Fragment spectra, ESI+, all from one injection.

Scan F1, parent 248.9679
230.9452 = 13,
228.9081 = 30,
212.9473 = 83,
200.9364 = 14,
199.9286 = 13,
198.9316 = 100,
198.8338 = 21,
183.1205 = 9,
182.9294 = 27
Likely inorganic or metal-containing ion. Retention 0.2 min.

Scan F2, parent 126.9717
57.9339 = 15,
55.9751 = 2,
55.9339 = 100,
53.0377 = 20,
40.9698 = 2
Ion formula probably C3H5Cl2O+. A better scan would help confirm this. Much of the strong signal is not assigned to this ion. Retention 0.2 min.

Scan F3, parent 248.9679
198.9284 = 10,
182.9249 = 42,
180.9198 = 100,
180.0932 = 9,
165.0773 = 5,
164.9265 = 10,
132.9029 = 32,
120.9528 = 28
Likely inorganic or metal-containing ion. Retention 0.2 min.

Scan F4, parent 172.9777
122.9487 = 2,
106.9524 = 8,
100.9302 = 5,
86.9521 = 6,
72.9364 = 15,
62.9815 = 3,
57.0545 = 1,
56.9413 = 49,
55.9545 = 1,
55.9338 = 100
Likely inorganic or metal-containing ion. Retention 0.2 min.

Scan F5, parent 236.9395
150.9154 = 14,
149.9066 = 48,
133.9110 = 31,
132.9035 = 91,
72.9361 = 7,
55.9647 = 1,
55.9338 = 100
Likely inorganic or metal-containing ion. Retention 0.2 min.

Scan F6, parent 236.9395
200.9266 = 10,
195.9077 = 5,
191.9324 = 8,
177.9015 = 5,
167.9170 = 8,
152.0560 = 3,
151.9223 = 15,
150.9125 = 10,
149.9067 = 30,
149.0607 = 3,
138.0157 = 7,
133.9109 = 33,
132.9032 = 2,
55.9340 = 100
Likely inorganic or metal-containing ion. Retention 0.2 min.

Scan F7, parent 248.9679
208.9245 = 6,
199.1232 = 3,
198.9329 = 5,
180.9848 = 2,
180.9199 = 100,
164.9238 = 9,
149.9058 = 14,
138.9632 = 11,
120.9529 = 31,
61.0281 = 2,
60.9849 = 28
Likely inorganic or metal-containing ion. Retention 0.2 min.

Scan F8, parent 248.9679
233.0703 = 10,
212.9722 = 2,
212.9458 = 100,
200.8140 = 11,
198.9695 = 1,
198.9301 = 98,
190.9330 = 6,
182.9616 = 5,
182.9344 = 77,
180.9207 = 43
Likely inorganic or metal-containing ion. Retention 0.2 min.

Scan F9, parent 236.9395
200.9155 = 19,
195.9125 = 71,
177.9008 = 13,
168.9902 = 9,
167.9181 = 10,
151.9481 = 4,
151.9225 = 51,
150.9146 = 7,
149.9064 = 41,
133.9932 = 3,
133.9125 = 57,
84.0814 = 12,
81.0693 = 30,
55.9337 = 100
Likely inorganic or metal-containing ion. Retention 0.2 min.

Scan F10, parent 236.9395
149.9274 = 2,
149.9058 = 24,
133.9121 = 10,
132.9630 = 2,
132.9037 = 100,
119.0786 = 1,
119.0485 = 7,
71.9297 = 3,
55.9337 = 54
Likely inorganic or metal-containing ion. Retention 0.2 min.

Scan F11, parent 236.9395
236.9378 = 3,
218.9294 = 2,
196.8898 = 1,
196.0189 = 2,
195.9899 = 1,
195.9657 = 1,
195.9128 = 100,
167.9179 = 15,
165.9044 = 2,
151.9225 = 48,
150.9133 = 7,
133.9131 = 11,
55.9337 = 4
Likely inorganic or metal-containing ion. Retention 0.2 min.

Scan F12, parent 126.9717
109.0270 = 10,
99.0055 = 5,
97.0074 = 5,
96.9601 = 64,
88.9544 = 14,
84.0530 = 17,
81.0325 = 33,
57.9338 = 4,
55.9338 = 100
Likely inorganic or metal-containing ion. Retention 0.2 min.

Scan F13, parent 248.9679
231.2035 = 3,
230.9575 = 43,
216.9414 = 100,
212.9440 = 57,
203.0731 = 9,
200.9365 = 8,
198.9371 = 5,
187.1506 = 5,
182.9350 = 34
Likely inorganic or metal-containing ion. Retention 0.2 min.

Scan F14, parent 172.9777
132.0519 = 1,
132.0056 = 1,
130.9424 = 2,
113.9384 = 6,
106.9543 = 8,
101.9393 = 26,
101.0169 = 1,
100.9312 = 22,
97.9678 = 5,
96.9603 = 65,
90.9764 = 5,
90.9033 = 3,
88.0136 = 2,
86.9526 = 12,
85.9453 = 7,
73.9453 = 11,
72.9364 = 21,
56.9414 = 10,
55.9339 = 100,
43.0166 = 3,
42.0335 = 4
Likely inorganic or metal-containing ion. Retention 0.2 min.

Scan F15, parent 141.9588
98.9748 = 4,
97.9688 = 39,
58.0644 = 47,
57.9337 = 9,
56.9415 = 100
Likely inorganic or metal-containing ion. A better scan would help confirm this. Retention 0.2 min.

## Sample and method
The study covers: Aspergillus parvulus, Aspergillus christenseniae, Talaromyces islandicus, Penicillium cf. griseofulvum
MS platform: 6545 Q-TOF LC/MS
Project: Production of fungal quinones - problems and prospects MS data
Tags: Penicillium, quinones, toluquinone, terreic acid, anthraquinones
